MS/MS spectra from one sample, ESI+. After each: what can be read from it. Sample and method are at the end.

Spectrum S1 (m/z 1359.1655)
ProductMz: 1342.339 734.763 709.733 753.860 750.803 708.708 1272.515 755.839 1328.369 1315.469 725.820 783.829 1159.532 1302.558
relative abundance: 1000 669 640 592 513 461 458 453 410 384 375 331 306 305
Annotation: Best ion formula, uncertain: C94H152NO4+. This ion alone may not settle the call. Much of the strong signal is not assigned to this ion. tR 71.2 min.

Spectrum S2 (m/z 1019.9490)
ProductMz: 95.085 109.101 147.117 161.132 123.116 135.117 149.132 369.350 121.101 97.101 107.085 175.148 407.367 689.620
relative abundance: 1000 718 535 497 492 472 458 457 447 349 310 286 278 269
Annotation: By mass alone: 161.132 C12H17+, 149.132 C11H17+, 147.117 C11H15+, 135.117 C10H15+, 123.116 C9H15+, 121.101 C9H13+, 109.101 C8H13+, 107.085 C8H11+, 97.101 C7H13+, 95.085 C7H11+. tR 72.9 min.

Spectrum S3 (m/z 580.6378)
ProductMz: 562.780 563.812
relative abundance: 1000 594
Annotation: Best ion formula, uncertain: C39H82NO+. This scan alone may not settle the call. tR 72.8 min.

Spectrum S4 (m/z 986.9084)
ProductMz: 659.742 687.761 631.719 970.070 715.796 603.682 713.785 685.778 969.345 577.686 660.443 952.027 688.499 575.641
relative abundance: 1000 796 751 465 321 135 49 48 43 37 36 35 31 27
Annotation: Best ion formula, uncertain: C63H120NO6+. This scan alone may not settle the call. Estimated probability 0.78. tR 72.9 min.
Fragment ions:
603.682 C43H87+
659.742 C47H95+
713.785 C51H101+

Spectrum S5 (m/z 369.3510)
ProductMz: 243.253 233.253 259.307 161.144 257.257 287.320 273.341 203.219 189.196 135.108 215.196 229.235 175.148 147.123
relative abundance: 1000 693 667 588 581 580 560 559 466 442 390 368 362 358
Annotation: Composition C27H45+; not identified further. This scan alone may not settle the call. Much of the strong signal is not assigned to this ion. tR 74.1 min.

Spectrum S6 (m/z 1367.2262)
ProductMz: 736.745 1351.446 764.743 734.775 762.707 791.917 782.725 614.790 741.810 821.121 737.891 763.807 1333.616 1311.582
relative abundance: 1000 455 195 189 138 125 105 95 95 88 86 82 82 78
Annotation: Best ion formula, uncertain: C94H160NO4+. This ion alone may not settle the call. Much of the strong signal is not assigned to this ion. tR 72.4 min.

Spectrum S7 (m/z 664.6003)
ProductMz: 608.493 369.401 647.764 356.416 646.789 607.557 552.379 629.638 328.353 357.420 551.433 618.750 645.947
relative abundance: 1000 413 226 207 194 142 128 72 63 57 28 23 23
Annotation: Reads as inorganic or metal-containing ion. This scan alone may not settle the call. Estimated probability 0.63. tR 71.6 min.

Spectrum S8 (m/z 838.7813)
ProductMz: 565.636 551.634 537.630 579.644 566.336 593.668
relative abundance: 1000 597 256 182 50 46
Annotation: Composition C52H104NO6+; not identified further. This scan alone may not settle the call. tR 71.3 min.

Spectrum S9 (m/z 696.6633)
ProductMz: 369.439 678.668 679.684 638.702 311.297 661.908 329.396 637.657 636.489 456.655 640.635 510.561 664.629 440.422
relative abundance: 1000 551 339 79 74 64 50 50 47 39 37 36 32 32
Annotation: Best ion formula, uncertain: C47H86NO2+. This scan alone may not settle the call. tR 73.6 min.

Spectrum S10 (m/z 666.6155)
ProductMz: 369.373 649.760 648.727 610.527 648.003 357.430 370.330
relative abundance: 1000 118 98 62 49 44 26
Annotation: Probably CE 18:2, C45H76O2, as [M+NH4]+. This scan alone may not settle the call. Estimated probability 0.73. tR 72.1 min.
Fragment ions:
369.373 C24H49O2+

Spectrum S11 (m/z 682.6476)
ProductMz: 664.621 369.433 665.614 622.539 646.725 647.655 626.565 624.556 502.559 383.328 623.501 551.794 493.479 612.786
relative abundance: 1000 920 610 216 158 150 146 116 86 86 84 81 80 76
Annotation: Best ion formula, uncertain: C46H84NO2+. This scan alone may not settle the call. tR 73.3 min.

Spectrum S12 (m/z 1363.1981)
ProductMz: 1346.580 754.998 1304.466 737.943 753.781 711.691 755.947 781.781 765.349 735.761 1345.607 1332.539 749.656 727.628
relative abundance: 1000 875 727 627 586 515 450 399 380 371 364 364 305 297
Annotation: Best ion formula, uncertain: C94H156NO4+. This ion alone may not settle the call. Much of the strong signal is not assigned to this ion. tR 71.8 min.

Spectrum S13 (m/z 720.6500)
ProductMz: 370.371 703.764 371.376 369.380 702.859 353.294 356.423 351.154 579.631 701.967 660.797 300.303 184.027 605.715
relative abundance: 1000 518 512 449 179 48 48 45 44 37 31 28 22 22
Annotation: Best ion formula, uncertain: C45H86NO5+. This scan alone may not settle the call. tR 72.5 min.

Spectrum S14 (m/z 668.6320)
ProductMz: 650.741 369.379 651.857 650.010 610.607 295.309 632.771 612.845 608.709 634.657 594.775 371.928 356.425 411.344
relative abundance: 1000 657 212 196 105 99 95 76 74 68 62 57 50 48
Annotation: Best ion formula, uncertain: C45H82NO2+. This scan alone may not settle the call. tR 73.3 min.

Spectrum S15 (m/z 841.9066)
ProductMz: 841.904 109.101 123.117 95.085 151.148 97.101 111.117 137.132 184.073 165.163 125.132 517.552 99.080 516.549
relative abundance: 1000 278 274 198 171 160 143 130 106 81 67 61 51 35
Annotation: By mass alone: 151.148 C11H19+, 137.132 C10H17+, 125.132 C9H17+, 123.117 C9H15+, 111.117 C8H15+, 109.101 C8H13+, 97.101 C7H13+, 95.085 C7H11+. tR 74.0 min.

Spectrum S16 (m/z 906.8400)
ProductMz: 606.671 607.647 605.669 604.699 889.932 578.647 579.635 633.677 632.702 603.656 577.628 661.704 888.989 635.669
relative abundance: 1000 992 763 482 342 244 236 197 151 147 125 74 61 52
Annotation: Best ion formula, uncertain: C57H112NO6+. This scan alone may not settle the call. tR 71.8 min.

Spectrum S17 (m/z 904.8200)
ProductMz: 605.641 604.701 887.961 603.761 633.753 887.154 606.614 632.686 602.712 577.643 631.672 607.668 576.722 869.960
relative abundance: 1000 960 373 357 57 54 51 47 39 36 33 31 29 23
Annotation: Composition C57H108NO6+; not identified further. What was isolated is the M+2 isotope of that ion. tR 71.2 min.

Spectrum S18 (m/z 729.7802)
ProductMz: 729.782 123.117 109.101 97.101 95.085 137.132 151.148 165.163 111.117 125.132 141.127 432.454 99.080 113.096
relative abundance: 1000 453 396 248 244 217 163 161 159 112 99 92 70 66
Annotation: Candidate ion formulas, none certain: C51H101O+, score 0.49. By mass alone: 165.163 C12H21+, 151.148 C11H19+, 137.132 C10H17+, 125.132 C9H17+, 123.117 C9H15+, 111.117 C8H15+, 109.101 C8H13+, 97.101 C7H13+, 95.085 C7H11+. tR 72.5 min.

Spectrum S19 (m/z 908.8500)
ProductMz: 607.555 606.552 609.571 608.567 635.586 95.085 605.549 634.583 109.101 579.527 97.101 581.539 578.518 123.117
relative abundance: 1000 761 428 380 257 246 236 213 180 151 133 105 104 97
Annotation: By mass alone: 123.117 C9H15+, 109.101 C8H13+, 97.101 C7H13+, 95.085 C7H11+. tR 72.4 min.

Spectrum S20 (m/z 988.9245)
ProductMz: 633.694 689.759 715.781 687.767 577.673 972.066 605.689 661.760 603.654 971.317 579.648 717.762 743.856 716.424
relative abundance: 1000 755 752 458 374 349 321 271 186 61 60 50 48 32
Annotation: Best ion formula, uncertain: C63H122NO6+. tR 73.4 min.

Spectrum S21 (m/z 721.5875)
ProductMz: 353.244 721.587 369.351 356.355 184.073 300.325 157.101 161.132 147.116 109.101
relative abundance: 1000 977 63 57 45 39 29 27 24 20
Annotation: A weak lead: CE 22:5, C49H78O2, [M+Na]+. Estimated probability 0.65. tR 72.0 min.

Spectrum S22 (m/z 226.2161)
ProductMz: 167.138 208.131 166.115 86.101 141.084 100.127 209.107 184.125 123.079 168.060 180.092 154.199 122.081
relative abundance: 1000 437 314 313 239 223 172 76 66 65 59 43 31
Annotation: Best ion formula, uncertain: C14H28NO+. This scan alone may not settle the call. Much of the strong signal is not assigned to this ion. tR 74.3 min.

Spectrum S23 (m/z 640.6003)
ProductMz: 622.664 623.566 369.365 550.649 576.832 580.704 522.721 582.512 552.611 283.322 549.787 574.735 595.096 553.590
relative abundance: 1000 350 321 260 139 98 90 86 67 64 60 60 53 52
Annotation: Best ion formula, uncertain: C43H78NO2+. This scan alone may not settle the call. tR 72.1 min.

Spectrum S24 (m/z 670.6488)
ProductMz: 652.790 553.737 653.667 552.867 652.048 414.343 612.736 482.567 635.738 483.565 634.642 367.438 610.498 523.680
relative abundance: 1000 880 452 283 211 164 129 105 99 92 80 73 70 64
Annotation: Best ion formula, uncertain: C45H84NO2+. This scan alone may not settle the call. tR 73.9 min.

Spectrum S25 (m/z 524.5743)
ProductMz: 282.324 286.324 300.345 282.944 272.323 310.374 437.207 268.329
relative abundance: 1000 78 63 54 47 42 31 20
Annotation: Composition C35H74NO+; not identified further. This scan alone may not settle the call. tR 71.6 min.

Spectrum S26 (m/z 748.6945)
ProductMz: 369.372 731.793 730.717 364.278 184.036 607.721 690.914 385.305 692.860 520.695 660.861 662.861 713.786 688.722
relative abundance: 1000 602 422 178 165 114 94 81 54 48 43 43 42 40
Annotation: Probably CE 24:3, C51H86O2, as [M+NH4]+. tR 73.8 min.

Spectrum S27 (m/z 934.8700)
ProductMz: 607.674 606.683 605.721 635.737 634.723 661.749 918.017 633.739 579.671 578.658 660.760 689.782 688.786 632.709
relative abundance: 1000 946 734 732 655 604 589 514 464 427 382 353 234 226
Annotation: Best ion formula, uncertain: C59H114NO6+. What was isolated is the M+2 isotope of that ion. tR 72.4 min.

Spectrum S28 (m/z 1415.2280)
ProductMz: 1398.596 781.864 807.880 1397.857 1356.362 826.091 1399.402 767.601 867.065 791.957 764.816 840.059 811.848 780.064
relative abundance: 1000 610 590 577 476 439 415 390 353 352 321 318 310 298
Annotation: Best ion formula, uncertain: C98H160NO4+. This ion alone may not settle the call. Much of the strong signal is not assigned to this ion. tR 71.9 min.

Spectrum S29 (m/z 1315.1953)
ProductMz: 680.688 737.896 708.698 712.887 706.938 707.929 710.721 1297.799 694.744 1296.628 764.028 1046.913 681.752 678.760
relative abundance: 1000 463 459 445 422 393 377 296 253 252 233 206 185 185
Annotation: Best ion formula, uncertain: C90H156NO4+. This ion alone may not settle the call. Much of the strong signal is not assigned to this ion. tR 72.2 min.

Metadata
Species: Homo sapiens
Acquired on: LTQ Orbitrap Velos
Sample: time: 36 h; treatment: icMERS-CoV infection; method: lipidomics LC-MS/MS, HSST3 column, positive mode; material: primary lung fibroblasts
Project: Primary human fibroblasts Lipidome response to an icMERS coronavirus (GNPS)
